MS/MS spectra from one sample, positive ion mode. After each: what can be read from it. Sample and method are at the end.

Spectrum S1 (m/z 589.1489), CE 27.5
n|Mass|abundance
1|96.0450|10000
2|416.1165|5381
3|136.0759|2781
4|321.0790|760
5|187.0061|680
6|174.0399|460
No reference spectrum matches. Formula: undetermined. Small ions: 136.0759 C8H10NO+, 96.0450 C5H6NO+. Possible markers: 136.0759 (tyrosine immonium).

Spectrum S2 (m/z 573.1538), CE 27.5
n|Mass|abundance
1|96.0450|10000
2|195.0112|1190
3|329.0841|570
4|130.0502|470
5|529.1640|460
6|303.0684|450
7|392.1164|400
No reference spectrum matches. Ranked ion formulas (unconfirmed): C27H29N2O10S+ (97% of fragment height). Small ions: 96.0450 C5H6NO+.

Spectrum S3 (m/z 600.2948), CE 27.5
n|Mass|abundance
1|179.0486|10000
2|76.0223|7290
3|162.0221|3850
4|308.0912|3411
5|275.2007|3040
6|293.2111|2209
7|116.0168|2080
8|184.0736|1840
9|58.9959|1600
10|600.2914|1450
Tentative composition C28H46N3O9S+. Likely class: Carboxylic acids and derivatives.
Peak formulas, by exact mass: 600.2914 C28H46N3O9S+ precursor; 308.0912 C10H18N3O6S+; 293.2111 C18H29O3+; 275.2007 C18H27O2+; 184.0736 C9H12O4+•; 162.0221 C5H8NO3S+; 116.0168 C4H6NOS+; 76.0223 C2H6NS+; 58.9959 C2H3S+

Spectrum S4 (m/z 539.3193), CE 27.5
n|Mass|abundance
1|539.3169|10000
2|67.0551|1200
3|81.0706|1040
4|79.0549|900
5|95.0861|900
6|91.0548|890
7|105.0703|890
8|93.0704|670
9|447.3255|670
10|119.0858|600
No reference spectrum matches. Formula: undetermined. Small ions: 119.0858 C9H11+, 105.0703 C8H9+, 95.0861 C7H11+, 93.0704 C7H9+, 91.0548 C7H7+, 81.0706 C6H9+. Possible markers: 91.0548 (benzyl or tropylium).

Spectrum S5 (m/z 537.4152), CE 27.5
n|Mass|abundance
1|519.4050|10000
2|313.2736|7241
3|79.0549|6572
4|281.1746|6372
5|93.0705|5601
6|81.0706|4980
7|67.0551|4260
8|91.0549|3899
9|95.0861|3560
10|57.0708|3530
Tentative composition C32H57O6+.
Peak formulas, by exact mass: 519.4050 C32H55O5+ (loss of H2O); 313.2736 C19H37O3+; 281.1746 C16H25O4+; 95.0861 C7H11+; 93.0705 C7H9+; 91.0549 C7H7+; 81.0706 C6H9+; 79.0549 C6H7+; 67.0551 C5H7+; 57.0708 C4H9+

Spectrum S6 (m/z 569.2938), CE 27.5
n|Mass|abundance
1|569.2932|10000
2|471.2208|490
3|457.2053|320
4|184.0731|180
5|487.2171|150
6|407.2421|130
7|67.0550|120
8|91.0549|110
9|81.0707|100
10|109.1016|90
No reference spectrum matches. Formula: undetermined. Losses from the precursor: C6H10O5 to 407.2421. Small ions: 109.1016 C8H13+, 91.0549 C7H7+. Possible markers: 91.0549 (benzyl or tropylium).

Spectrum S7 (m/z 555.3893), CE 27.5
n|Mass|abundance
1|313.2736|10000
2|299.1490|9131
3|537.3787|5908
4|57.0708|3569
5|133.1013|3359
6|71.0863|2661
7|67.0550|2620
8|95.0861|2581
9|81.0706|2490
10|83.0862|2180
Tentative composition C31H55O8+.
Peak formulas, by exact mass: 537.3787 C31H53O7+ (loss of H2O); 313.2736 C19H37O3+; 299.1490 C15H23O6+; 133.1013 C10H13+; 95.0861 C7H11+; 83.0862 C6H11+; 81.0706 C6H9+; 71.0863 C5H11+; 67.0550 C5H7+; 57.0708 C4H9+

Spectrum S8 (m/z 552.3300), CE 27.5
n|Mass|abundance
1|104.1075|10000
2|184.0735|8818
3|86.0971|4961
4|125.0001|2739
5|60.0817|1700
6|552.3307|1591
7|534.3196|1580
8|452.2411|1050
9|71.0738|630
A weak lead: LPC 18:2;O2, C26H50NO9P, [M+H]+.
Peak formulas, by exact mass: 552.3307 C26H51NO9P+ precursor; 534.3196 C26H49NO8P+ (loss of H2O); 452.2411 C20H39NO8P+; 184.0735 C5H15NO4P+; 125.0001 C2H6O4P+; 104.1075 C5H14NO+; 86.0971 C5H12N+; 60.0817 C3H10N+

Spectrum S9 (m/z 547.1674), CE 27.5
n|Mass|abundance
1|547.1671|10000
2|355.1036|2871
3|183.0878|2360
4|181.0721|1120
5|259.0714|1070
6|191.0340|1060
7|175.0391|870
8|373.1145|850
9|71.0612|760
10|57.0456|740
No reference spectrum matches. Formula: undetermined.

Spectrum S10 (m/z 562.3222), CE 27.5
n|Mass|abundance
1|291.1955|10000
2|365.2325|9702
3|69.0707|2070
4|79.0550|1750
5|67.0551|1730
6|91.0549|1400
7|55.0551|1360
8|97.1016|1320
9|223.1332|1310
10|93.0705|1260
Likely formula C27H44O11 ([M+NH4]+, ion C27H48NO11+).
Peak formulas, by exact mass: 365.2325 C21H33O5+; 291.1955 C18H27O3+; 223.1332 C13H19O3+; 97.1016 C7H13+; 93.0705 C7H9+; 91.0549 C7H7+; 79.0550 C6H7+; 69.0707 C5H9+; 67.0551 C5H7+; 55.0551 C4H7+

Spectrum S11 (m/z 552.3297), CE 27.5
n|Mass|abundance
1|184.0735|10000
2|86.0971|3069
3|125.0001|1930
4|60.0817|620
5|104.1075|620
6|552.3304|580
A weak lead: LPC 18:2;O2, C26H50NO9P, [M+H]+.
Peak formulas, by exact mass: 552.3304 C26H51NO9P+ precursor; 184.0735 C5H15NO4P+; 125.0001 C2H6O4P+; 104.1075 C5H14NO+; 86.0971 C5H12N+; 60.0817 C3H10N+

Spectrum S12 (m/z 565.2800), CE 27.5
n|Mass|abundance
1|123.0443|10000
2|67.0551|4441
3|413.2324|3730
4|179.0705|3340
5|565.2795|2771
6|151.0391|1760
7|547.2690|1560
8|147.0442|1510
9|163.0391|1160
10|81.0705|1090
Tentative composition C33H41O8+.
Peak formulas, by exact mass: 565.2795 C33H41O8+ precursor; 547.2690 C33H39O7+ (loss of H2O); 413.2324 C25H33O5+; 179.0705 C10H11O3+; 163.0391 C9H7O3+; 151.0391 C8H7O3+; 147.0442 C9H7O2+; 123.0443 C7H7O2+; 81.0705 C6H9+; 67.0551 C5H7+

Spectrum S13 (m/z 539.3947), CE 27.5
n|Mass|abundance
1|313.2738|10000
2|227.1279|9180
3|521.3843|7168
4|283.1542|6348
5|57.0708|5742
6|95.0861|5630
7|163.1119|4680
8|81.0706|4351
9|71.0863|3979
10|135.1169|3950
Tentative composition C31H55O7+.
Peak formulas, by exact mass: 521.3843 C31H53O6+ (loss of H2O); 313.2738 C19H37O3+; 283.1542 C15H23O5+; 227.1279 C12H19O4+; 163.1119 C11H15O+; 135.1169 C10H15+; 95.0861 C7H11+; 81.0706 C6H9+; 71.0863 C5H11+; 57.0708 C4H9+

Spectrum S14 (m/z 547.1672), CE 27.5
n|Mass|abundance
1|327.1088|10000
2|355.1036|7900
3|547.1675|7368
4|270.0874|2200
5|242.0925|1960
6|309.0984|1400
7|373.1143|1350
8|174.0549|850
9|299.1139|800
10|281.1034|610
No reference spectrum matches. Ranked ion formulas (unconfirmed): C24H27N4O11+ (90% of fragment height).

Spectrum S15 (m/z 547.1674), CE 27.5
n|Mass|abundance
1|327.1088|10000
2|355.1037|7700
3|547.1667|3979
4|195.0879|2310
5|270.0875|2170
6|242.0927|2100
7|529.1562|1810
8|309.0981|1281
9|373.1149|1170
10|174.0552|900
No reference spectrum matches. Ranked ion formulas (unconfirmed): C24H27N4O11+ (94% of fragment height).

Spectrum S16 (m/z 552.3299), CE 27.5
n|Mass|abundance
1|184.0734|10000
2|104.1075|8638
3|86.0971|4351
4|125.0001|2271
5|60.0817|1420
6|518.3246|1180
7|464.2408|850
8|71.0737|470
A weak lead: LPC 18:2;O2, C26H50NO9P, [M+H]+.
Peak formulas, by exact mass: 464.2408 C21H39NO8P+ (loss of C5H12O); 184.0734 C5H15NO4P+; 125.0001 C2H6O4P+; 104.1075 C5H14NO+; 86.0971 C5H12N+; 60.0817 C3H10N+

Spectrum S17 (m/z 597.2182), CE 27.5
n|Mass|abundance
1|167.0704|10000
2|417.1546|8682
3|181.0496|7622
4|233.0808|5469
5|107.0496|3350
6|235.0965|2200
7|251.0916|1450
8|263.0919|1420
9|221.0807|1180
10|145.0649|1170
Tentatively COc1cc(C(=O)C2COC(c3cc(OC)c(OC4OC(CO)C(O)C(O)C4O)c(OC)c3)C2CO)cc(OC)c1O or a related isomer (C28H36O14, [M+H]+). Likely class: Lignan glycosides.
Peak formulas, by exact mass: 417.1546 C22H25O8+; 263.0919 C14H15O5+; 251.0916 C13H15O5+; 235.0965 C13H15O4+; 233.0808 C13H13O4+; 221.0807 C12H13O4+; 181.0496 C9H9O4+; 167.0704 C9H11O3+; 145.0649 C10H9O+; 107.0496 C7H7O+

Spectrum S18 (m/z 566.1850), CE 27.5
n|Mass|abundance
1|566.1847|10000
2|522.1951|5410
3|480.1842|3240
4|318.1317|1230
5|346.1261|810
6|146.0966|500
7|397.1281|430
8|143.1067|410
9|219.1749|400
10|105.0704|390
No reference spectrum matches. Ranked ion formulas (unconfirmed): C30H32NO8S+ (94% of fragment height). Losses from the precursor: CO2 to 522.1951, C3H2O3 to 480.1842. Small ions: 146.0966 C10H12N+, 143.1067 C8H15O2+, 105.0704 C8H9+.

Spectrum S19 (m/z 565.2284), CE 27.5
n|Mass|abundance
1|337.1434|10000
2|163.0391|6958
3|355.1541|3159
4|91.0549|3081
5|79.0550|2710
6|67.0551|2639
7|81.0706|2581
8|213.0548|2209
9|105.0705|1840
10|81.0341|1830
Tentative composition C28H37O12+.
Peak formulas, by exact mass: 355.1541 C21H23O5+; 337.1434 C21H21O4+; 213.0548 C13H9O3+; 163.0391 C9H7O3+; 105.0705 C8H9+; 91.0549 C7H7+; 81.0706 C6H9+; 81.0341 C5H5O+; 79.0550 C6H7+; 67.0551 C5H7+

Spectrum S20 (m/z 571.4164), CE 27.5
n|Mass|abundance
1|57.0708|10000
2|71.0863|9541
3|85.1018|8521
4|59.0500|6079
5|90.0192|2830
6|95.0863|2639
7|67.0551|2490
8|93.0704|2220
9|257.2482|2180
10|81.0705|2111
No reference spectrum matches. Formula: undetermined. Small ions: 93.0704 C7H9+, 85.1018 C6H13+, 81.0705 C6H9+.

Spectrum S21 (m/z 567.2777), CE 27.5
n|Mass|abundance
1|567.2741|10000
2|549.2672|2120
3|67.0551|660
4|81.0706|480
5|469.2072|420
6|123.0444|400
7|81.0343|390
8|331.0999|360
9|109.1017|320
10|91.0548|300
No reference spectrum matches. Formula: undetermined. Losses from the precursor: H2O to 549.2672. Small ions: 123.0444 C7H7O2+, 109.1017 C8H13+, 91.0548 C7H7+.

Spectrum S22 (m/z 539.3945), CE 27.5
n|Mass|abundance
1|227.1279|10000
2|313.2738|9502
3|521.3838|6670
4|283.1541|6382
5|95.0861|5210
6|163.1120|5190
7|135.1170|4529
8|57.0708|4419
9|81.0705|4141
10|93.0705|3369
Tentative composition C31H55O7+.
Peak formulas, by exact mass: 521.3838 C31H53O6+ (loss of H2O); 313.2738 C19H37O3+; 283.1541 C15H23O5+; 227.1279 C12H19O4+; 163.1120 C11H15O+; 135.1170 C10H15+; 95.0861 C7H11+; 93.0705 C7H9+; 81.0705 C6H9+; 57.0708 C4H9+

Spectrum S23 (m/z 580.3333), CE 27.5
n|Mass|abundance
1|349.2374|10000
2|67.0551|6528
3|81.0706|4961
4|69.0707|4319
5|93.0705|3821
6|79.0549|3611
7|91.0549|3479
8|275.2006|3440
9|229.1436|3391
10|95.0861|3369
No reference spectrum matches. Formula: undetermined. Small ions: 95.0861 C7H11+, 93.0705 C7H9+, 91.0549 C7H7+, 81.0706 C6H9+. Possible markers: 91.0549 (benzyl or tropylium).

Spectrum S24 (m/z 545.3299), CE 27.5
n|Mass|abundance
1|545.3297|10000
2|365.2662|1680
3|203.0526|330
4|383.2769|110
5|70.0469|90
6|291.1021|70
Tentative composition C26H50NaO10+.
Peak formulas, by exact mass: 545.3297 C26H50NaO10+ precursor; 383.2769 C20H40NaO5+; 365.2662 C20H38NaO4+; 203.0526 C6H12NaO6+

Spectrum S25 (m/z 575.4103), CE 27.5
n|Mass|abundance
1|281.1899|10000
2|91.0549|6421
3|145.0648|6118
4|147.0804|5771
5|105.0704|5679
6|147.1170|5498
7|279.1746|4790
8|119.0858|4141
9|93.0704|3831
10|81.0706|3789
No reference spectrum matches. Ranked ion formulas (unconfirmed): C38H55O4+ (86% of fragment height). Assuming C38H55O4+: assigned ions: 281.1899 C20H25O+, 279.1746 C20H23O+, 147.1170 C11H15+, 147.0804 C10H11O+, 145.0648 C10H9O+, 119.0858 C9H11+, 105.0704 C8H9+, 93.0704 C7H9+, 91.0549 C7H7+, 81.0706 C6H9+.

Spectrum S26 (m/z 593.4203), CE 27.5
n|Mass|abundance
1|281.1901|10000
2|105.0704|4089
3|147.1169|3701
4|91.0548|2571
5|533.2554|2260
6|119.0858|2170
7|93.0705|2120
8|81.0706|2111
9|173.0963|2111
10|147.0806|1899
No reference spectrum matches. Ranked ion formulas (unconfirmed): C38H57O5+ (81% of fragment height). Assuming C38H57O5+: main product ions: 281.1901 C20H25O+, 173.0963 C12H13O+, 147.1169 C11H15+, 147.0806 C10H11O+, 119.0858 C9H11+, 105.0704 C8H9+, 93.0705 C7H9+, 91.0548 C7H7+, 81.0706 C6H9+.

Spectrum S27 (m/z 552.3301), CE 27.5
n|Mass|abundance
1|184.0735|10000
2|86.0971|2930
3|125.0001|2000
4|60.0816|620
A weak lead: PC 18:1;O, C26H50NO9P, [M+H]+.
Peak formulas, by exact mass: 184.0735 C5H15NO4P+; 125.0001 C2H6O4P+; 86.0971 C5H12N+; 60.0816 C3H10N+

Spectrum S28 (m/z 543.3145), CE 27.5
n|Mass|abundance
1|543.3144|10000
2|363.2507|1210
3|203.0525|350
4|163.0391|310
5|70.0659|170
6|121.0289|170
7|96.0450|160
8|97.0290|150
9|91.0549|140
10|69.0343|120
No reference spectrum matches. Formula: undetermined. Losses from the precursor: C6H12O6 to 363.2507. Small ions: 97.0290 C5H5O2+, 96.0450 C5H6NO+, 91.0549 C7H7+.

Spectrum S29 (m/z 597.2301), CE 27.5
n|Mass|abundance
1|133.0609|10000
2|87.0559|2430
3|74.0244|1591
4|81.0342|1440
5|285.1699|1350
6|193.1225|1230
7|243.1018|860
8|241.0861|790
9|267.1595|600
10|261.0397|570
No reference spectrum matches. Ranked ion formulas (unconfirmed): C28H33N6O9+ (83% of fragment height). Small ions: 87.0559 C3H7N2O+.

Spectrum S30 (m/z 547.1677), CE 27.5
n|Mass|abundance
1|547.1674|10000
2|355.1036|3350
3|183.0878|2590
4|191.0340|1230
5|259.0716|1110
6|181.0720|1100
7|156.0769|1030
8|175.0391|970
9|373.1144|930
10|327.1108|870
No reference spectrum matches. Formula: undetermined. Small ions: 156.0769 C6H10N3O2+.

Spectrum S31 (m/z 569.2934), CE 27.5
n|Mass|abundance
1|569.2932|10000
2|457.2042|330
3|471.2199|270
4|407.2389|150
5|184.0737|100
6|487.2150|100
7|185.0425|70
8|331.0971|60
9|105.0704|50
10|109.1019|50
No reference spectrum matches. Ranked ion formulas (unconfirmed): C33H45O6S+ (93% of fragment height). If right, neutral C33H44O6S, [M+H]+. Assuming C33H45O6S+: main product ions: 487.2150 C27H35O6S+, 471.2199 C27H35O5S+, 457.2042 C26H33O5S+, 407.2389 C30H31O+, 185.0425 C12H9S+, 109.1019 C8H13+, 105.0704 C8H9+.

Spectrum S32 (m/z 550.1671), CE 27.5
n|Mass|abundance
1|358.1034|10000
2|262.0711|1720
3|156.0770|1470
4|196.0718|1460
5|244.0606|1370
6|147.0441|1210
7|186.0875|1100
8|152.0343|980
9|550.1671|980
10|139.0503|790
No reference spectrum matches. Ranked ion formulas (unconfirmed): C24H28N3O12+ (95% of fragment height). Small ions: 156.0770 C6H10N3O2+, 139.0503 C6H7N2O2+.

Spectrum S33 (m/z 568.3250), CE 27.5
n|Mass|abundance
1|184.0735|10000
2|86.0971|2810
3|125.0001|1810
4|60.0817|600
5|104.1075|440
A weak lead: PC 18:1;O2, C26H50NO10P, [M+H]+.
Peak formulas, by exact mass: 184.0735 C5H15NO4P+; 125.0001 C2H6O4P+; 104.1075 C5H14NO+; 86.0971 C5H12N+; 60.0817 C3H10N+

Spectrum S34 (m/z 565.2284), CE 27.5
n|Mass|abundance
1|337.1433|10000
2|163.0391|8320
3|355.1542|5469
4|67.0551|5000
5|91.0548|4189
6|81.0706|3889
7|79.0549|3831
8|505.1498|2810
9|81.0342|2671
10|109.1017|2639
Tentative composition C28H37O12+.
Peak formulas, by exact mass: 355.1542 C21H23O5+; 337.1433 C21H21O4+; 163.0391 C9H7O3+; 109.1017 C8H13+; 91.0548 C7H7+; 81.0706 C6H9+; 81.0342 C5H5O+; 79.0549 C6H7+; 67.0551 C5H7+

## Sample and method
Organism listed for the study: Coffea arabica
Instrument: Q Exactive
Project: Reference metabolome of Coffea arabica, several tissues, redundant spectra removed
